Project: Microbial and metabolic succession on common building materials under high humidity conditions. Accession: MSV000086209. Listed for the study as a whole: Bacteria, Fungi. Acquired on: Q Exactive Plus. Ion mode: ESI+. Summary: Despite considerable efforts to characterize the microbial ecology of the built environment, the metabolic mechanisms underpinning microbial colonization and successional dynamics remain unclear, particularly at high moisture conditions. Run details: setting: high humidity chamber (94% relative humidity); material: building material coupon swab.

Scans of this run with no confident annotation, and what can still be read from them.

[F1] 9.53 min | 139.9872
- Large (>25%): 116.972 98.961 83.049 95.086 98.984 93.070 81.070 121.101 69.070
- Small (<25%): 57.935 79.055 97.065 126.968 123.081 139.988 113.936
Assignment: No confident formula. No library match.

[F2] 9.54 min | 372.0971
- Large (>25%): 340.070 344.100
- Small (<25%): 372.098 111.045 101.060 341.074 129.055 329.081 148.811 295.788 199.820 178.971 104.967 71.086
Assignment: C21H14N3O4+; most likely C21H13N3O4 as [M+H]+. No structure assigned. This scan alone may not settle the call.
Chance of each structure for C21H13N3O4 [M+H]+: CN1C(=O)C2(c3ccccc31)c1c(c3ccccc3oc1=O)OC(=N)C2C#N 8% | Cc1cccc2c1NC(=O)C21C(C#N)=C(N)Oc2c1c(=O)oc1ccccc21 6% | none of these 86%

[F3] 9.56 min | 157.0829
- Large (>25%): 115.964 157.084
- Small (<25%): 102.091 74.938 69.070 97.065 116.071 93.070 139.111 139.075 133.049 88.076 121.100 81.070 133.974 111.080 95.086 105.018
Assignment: Ion formula C6H14NaO3+; adduct and structure open. This ion alone may not settle the call. Much of the strong signal is not assigned to this ion.
